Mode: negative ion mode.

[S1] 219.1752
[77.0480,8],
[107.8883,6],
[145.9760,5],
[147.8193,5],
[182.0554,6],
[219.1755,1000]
Ion formula probably C15H23O-. Observed at 19.0 min.

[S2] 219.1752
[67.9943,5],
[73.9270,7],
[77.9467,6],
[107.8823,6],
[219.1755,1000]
Ion formula probably C15H23O-. Observed at 26.8 min.

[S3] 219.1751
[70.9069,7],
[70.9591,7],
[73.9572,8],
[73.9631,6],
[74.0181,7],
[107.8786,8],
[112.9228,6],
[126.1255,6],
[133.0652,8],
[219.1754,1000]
Ion formula probably C15H23O-. A better scan would help confirm this. Observed at 29.5 min.

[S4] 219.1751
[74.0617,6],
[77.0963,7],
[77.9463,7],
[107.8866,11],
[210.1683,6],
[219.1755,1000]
Ion formula probably C15H23O-. Observed at 28.0 min.

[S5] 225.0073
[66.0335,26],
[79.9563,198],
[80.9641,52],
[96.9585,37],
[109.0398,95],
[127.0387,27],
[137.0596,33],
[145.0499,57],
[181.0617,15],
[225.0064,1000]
Ion formula probably C6H9O7S-. The call may need more than this one scan. Observed at 13.9 min.

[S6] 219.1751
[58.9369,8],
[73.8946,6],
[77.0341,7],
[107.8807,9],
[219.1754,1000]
Ion formula probably C15H23O-. Observed at 22.3 min.

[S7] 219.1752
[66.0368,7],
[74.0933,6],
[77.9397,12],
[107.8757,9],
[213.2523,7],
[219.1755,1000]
Ion formula probably C15H23O-. Observed at 24.1 min.

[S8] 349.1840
[131.0818,763],
[174.0880,1000] [C6H12N3O3- loss of C6H13N3O3]
The ion is C12H25N6O6-. Observed at 12.3 min.

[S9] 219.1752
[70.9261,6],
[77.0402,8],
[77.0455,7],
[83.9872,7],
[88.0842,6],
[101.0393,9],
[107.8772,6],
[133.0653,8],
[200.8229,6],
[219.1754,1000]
Ion formula probably C15H23O-. Observed at 15.1 min.

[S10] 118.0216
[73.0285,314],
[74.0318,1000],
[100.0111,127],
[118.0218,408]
Losses from the precursor: H2O to 100.0111, CO2 to 74.0318. Observed at 12.4 min.

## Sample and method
Source: Homo sapiens
Mass spectrometer: Thermo Q Exactive HF hybrid Orbitrap
Study design: Global polar stool metabolomics in children at high risk of peanut allergy, comparing those who developed peanut allergy with those who stayed tolerant. Stool was sampled in infancy and again in mid-childhood from the same children.
Clinical group: not peanut allergic (tolerant)
Material: feces
This injection: chromatography: HILIC; SeQuant ZIC-pHILIC (150 x 2.1 mm,5um); allergic infant: Tolerant 8 yrs
Data set: Stool global metabolite levels in peanut allergy (Part 2)
